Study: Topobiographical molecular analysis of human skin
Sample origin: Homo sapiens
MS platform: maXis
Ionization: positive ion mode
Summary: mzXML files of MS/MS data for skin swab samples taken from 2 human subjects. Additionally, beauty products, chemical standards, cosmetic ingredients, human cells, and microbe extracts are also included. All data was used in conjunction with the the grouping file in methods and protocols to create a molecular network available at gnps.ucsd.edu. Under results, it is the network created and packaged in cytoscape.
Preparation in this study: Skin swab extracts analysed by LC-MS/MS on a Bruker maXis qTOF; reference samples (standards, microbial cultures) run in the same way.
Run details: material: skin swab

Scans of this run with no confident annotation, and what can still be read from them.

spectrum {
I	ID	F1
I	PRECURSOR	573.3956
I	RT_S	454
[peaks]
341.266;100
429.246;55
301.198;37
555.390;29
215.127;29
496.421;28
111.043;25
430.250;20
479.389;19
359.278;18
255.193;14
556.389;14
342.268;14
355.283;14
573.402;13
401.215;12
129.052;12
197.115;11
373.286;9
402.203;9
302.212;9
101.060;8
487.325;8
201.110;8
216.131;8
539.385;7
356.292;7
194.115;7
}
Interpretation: Likely formula C31H56O9 ([M+H]+, ion C31H57O9+). A better scan would help confirm this. Confidence 0.70.
Assigned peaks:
  101.060: C5H9O2+
  111.043: C6H7O2+
  129.052: C6H9O3+
  197.115: C11H17O3+
  201.110: C10H17O4+
  215.127: C11H19O4+
  255.193: C15H27O3+
  301.198: C16H29O5+
  341.266: C20H37O4+
  355.283: C21H39O4+
  359.278: C20H39O5+
  401.215: C20H33O8+ loss of C11H24O
  429.246: C22H37O8+ loss of C9H20O
  487.325: C26H47O8+ loss of C5H10O
  555.390: C31H55O8+ loss of H2O
  573.402: C31H57O9+ (precursor)

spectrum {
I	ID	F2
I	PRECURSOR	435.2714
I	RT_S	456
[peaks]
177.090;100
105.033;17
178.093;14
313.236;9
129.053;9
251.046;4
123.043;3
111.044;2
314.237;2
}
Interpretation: Best ion formula, uncertain: C25H39O6+. Confidence 0.60.
Assigned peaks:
  105.033: C7H5O+
  129.053: C6H9O3+
  177.090: C11H13O2+
  313.236: C18H33O4+ loss of C7H6O2

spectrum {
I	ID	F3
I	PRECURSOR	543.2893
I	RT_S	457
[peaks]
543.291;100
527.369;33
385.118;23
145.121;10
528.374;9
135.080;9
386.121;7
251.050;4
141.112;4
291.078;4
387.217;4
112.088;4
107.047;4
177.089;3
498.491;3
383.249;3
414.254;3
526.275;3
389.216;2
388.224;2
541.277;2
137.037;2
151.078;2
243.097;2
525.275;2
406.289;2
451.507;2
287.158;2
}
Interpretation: Best ion formula, uncertain: C29H44NaO8+. Another ion of the same compound would help confirm this.

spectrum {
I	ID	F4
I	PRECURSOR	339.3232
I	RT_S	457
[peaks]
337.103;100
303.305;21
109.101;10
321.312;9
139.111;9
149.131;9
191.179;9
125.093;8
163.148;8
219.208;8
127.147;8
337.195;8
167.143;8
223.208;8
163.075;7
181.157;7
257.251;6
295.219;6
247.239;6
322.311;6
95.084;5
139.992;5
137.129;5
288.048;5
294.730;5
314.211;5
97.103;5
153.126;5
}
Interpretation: Best ion formula, uncertain: C22H43O2+. A better scan would help confirm this. Some main peaks are unassigned, so the spectrum may be mixed.

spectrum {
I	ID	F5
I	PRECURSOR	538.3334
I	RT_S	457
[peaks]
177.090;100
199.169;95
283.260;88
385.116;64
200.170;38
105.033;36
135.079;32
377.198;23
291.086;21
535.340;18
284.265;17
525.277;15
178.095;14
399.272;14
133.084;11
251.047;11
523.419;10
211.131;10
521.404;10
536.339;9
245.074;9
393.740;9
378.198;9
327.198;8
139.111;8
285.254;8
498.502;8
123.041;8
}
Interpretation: Likely formula C29H44O8 ([M+NH4]+, ion C29H48NO8+). A better scan would help confirm this. Confidence 0.81.
Assigned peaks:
  105.033: C7H5O+
  135.079: C9H11O+
  139.111: C9H15O+
  177.090: C11H13O2+
  199.169: C12H23O2+
  211.131: C12H19O3+
  283.260: C18H35O2+
  285.254: C21H33+
  291.086: C15H15O6+
  327.198: C14H31O8+
  377.198: C21H29O6+ loss of C8H19NO2
  399.272: C22H39O6+ loss of C7H9NO2

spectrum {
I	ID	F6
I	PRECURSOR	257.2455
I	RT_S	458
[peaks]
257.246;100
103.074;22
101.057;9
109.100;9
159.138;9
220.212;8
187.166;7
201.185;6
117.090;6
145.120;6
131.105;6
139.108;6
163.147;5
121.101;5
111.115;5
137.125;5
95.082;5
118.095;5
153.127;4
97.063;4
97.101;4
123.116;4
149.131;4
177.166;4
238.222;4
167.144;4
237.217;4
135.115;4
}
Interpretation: Likely formula C16H32O2 ([M+H]+, ion C16H33O2+). A better scan would help confirm this. Confidence 0.73.
Assigned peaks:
  97.063: C6H9O+ loss of C10H24O
  97.101: C7H13+ loss of C9H20O2
  101.057: C5H9O2+ loss of C11H24
  103.074: C5H11O2+ loss of C11H22
  109.100: C8H13+ loss of C8H20O2
  111.115: C8H15+ loss of C8H18O2
  117.090: C6H13O2+ loss of C10H20
  121.101: C9H13+ loss of C7H20O2
  123.116: C9H15+ loss of C7H18O2
  131.105: C7H15O2+ loss of C9H18
  135.115: C10H15+ loss of C6H18O2
  145.120: C8H17O2+ loss of C8H16
  159.138: C9H19O2+ loss of C7H14
  187.166: C11H23O2+ loss of C5H10
  201.185: C12H25O2+ loss of C4H8
  257.246: C16H33O2+ (precursor)
Possible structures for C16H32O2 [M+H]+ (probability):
  Methyl pentadecanoate, CCCCCCCCCCCCCCC(=O)OC 34%
  not listed 66%

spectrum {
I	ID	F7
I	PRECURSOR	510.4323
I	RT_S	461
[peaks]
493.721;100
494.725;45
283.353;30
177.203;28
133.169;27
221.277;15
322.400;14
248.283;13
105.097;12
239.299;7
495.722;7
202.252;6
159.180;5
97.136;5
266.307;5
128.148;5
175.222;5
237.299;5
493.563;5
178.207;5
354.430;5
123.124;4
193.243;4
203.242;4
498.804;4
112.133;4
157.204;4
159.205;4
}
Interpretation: Best ion formula, uncertain: C27H60NO7+. A better scan would help confirm this. Some main peaks are unassigned, so the spectrum may be mixed.

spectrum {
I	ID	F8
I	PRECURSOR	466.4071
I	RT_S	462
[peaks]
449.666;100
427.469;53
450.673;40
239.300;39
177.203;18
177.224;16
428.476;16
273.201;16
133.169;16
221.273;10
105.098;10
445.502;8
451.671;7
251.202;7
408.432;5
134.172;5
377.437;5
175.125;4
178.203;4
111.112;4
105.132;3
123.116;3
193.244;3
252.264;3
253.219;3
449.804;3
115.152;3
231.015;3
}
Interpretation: Best ion formula, uncertain: C25H56NO6+. A better scan would help confirm this. Some main peaks are unassigned, so the spectrum may be mixed.

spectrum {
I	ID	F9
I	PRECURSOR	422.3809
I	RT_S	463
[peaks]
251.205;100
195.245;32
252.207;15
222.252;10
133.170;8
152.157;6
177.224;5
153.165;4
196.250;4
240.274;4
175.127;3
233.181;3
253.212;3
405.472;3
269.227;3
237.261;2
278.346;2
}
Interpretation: The ion is C23H52NO5+. A better scan would help confirm this. Some main peaks are unassigned, so the spectrum may be mixed.

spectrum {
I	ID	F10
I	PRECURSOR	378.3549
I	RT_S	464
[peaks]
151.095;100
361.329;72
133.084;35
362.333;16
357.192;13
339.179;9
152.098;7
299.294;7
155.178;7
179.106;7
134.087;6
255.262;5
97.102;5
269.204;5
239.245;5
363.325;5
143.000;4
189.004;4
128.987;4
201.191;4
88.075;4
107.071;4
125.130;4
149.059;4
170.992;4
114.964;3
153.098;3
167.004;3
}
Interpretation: Likely formula C21H44O4 ([M+NH4]+, ion C21H48NO4+). A better scan would help confirm this. Confidence 0.85.
Assigned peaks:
  97.102: C7H13+
  151.095: C6H15O4+
  155.178: C11H23+
  299.294: C19H39O2+ loss of C2H9NO2
  361.329: C21H45O4+ loss of NH3
Possible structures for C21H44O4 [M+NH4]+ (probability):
  2-[2-(2-pentadecoxyethoxy)ethoxy]ethanol, CCCCCCCCCCCCCCCOCCOCCOCCO 19%
  CC(C)CCCCCCCCCCCCOCCOCCOCCO (in silico) 3%
  not listed 78%

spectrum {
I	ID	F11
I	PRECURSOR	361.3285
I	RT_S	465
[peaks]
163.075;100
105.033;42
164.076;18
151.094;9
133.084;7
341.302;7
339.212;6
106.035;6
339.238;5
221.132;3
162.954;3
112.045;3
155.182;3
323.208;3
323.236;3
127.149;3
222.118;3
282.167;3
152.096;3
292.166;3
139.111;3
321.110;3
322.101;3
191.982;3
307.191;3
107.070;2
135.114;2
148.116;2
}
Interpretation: Best ion formula, uncertain: C21H45O4+. Another ion of the same compound would help confirm this.

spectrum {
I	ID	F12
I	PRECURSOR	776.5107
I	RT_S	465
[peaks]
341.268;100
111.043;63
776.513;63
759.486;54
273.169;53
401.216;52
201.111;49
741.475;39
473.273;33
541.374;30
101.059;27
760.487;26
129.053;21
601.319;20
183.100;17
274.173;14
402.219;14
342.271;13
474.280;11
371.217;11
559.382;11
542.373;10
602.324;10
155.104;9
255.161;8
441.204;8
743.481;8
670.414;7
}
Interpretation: Best ion formula, uncertain: C40H74NO13+. Confidence 0.82.
Assigned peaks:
  101.059: C5H9O2+
  111.043: C6H7O2+
  129.053: C6H9O3+
  183.100: C10H15O3+
  201.111: C10H17O4+
  273.169: C14H25O5+
  341.268: C20H37O4+
  371.217: C23H31O4+
  401.216: C20H33O8+
  473.273: C24H41O9+
  541.374: C30H53O8+
  559.382: C30H55O9+
  741.475: C40H69O12+ loss of H2O + NH3
  759.486: C40H71O13+ loss of NH3
  776.513: C40H74NO13+ (precursor)

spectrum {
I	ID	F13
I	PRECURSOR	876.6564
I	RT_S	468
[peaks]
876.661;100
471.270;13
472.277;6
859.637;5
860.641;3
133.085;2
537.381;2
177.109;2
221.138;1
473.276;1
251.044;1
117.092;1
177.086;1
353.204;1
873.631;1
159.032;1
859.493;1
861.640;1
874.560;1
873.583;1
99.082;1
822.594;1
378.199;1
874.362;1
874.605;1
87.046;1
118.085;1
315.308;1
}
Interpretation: The ion is C44H94NO15+. A better scan would help confirm this. Confidence 0.91.
Assigned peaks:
  133.085: C6H13O3+
  177.109: C8H17O4+
  221.138: C10H21O5+
  859.637: C44H91O15+ loss of NH3
  876.661: C44H94NO15+ (precursor)

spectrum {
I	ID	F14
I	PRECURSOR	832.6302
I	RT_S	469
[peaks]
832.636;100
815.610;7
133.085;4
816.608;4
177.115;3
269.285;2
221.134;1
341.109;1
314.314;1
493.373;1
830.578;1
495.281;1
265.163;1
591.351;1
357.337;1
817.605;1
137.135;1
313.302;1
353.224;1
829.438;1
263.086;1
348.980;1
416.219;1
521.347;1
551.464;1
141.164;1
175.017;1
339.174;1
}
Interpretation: The ion is C42H90NO14+. A better scan would help confirm this. Confidence 0.91.
Assigned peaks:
  133.085: C6H13O3+
  141.164: C10H21+
  265.163: C12H25O6+
  269.285: C18H37O+
  353.224: C27H29+
  591.351: C26H55O14+
  815.610: C42H87O14+ loss of NH3
  816.608: C41H86NO14+ loss of CH4
  832.636: C42H90NO14+ (precursor)

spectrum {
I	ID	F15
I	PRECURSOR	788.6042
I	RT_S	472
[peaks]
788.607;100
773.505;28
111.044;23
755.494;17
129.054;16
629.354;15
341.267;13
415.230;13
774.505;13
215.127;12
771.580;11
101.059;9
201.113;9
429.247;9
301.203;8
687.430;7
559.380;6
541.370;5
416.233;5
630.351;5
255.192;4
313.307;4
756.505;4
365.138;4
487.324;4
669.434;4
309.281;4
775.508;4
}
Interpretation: Best ion formula, uncertain: C40H86NO13+. A better scan would help confirm this. Confidence 0.62.
Assigned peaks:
  101.059: C5H9O2+
  111.044: C6H7O2+
  129.054: C6H9O3+
  215.127: C11H19O4+
  255.192: C15H27O3+
  313.307: C20H41O2+
  341.267: C20H37O4+
  415.230: C21H35O8+
  429.247: C22H37O8+
  771.580: C40H83O13+ loss of NH3
  788.607: C40H86NO13+ (precursor)

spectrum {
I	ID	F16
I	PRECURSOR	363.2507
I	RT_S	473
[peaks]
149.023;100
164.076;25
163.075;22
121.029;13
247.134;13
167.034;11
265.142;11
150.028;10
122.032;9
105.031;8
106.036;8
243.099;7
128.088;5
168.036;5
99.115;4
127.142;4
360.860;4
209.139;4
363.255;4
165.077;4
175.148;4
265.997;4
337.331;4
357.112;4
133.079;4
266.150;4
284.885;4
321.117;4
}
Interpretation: Tentatively Diheptyl phthalate, CCCCCCCOC(=O)c1ccccc1C(=O)OCCCCCCC or a related isomer (C22H34O4, [M+H]+). Confidence 0.52.
Assigned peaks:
  99.115: C7H15+
  121.029: C7H5O2+
  149.023: C8H5O3+
  163.075: C10H11O2+
  167.034: C8H7O4+ loss of C14H28
  247.134: C15H19O3+ loss of C7H16O
  265.142: C15H21O4+ loss of C7H14
  363.255: C22H35O4+ (precursor)
Possible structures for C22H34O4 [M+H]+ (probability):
  diheptyl benzene-1,4-dicarboxylate, CCCCCCCOC(=O)c1ccc(C(=O)OCCCCCCC)cc1 9%
  bis(5-methylhexyl) benzene-1,4-dicarboxylate, CC(C)CCCCOC(=O)c1ccc(C(=O)OCCCCC(C)C)cc1 5%
  Diheptyl phthalate, CCCCCCCOC(=O)c1ccccc1C(=O)OCCCCCCC 5%
  bis(2,4-dimethylpentan-3-yl) benzene-1,4-dicarboxylate, CC(C)C(OC(=O)c1ccc(C(=O)OC(C(C)C)C(C)C)cc1)C(C)C 5%
  bis(2-methylhexyl) benzene-1,4-dicarboxylate, CCCCC(C)COC(=O)c1ccc(C(=O)OCC(C)CCCC)cc1 3%
  not listed 73%

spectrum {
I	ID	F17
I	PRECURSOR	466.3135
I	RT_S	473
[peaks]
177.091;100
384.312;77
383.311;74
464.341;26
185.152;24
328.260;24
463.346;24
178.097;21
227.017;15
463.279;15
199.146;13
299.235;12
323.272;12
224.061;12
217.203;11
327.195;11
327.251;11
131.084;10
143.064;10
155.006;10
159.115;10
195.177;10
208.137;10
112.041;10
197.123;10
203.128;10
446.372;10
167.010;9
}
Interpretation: Best ion formula, uncertain: C26H44NO6+. A better scan would help confirm this. Confidence 0.73.
Assigned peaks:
  131.084: C10H11+
  159.115: C12H15+
  177.091: C11H13O2+
  185.152: C11H21O2+
  199.146: C15H19+
  203.128: C10H19O4+
  299.235: C21H31O+ loss of C5H13NO5
  323.272: C24H35+ loss of C2H9NO6
  327.251: C19H35O4+ loss of C7H9NO2
  328.260: C22H34NO+ loss of C4H10O5
  383.311: C23H43O4+ loss of C3HNO2
  384.312: C22H42NO4+ loss of C4H2O2

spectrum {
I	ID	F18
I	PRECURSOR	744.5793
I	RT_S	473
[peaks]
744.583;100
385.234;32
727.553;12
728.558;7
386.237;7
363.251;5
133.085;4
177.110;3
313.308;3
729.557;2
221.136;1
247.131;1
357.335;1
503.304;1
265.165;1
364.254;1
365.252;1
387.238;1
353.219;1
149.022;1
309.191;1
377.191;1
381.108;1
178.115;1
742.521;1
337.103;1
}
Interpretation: Likely formula C38H78O12 ([M+NH4]+, ion C38H82NO12+). A better scan would help confirm this. Confidence 0.81.
Assigned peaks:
  133.085: C6H13O3+
  177.110: C8H17O4+
  221.136: C10H21O5+
  313.308: C20H41O2+
  363.251: C22H35O4+
  385.234: C24H33O4+
  727.553: C38H79O12+ loss of NH3
  744.583: C38H82NO12+ (precursor)
Possible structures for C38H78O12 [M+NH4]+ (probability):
  CCCCCCCCCCCCCCCCOCCOCCOCCOCCOCCOCCOCCOCCOCCOCCOCCO 39%
  not listed 61%

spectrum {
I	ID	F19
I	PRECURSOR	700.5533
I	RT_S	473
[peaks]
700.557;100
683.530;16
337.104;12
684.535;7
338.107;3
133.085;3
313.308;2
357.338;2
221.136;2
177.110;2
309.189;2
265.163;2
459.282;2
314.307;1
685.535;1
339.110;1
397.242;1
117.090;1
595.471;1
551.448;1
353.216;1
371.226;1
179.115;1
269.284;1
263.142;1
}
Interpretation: Likely formula C36H74O11 ([M+NH4]+, ion C36H78NO11+). Likely class: Organooxygen compounds. Confidence 0.88.
Assigned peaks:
  117.090: C6H13O2+
  133.085: C6H13O3+
  177.110: C8H17O4+
  221.136: C10H21O5+
  265.163: C12H25O6+
  309.189: C14H29O7+
  313.308: C20H41O2+
  353.216: C16H33O8+
  459.282: C20H43O11+
  551.448: C30H63O8+ loss of C6H15NO3
  595.471: C32H67O9+ loss of C4H11NO2
  683.530: C36H75O11+ loss of NH3
  700.557: C36H78NO11+ (precursor)
Possible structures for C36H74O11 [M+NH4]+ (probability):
  CCCCCCCCCCCCCCCCOCCOCCOCCOCCOCCOCCOCCOCCOCCOCCO 48%
  not listed 52%
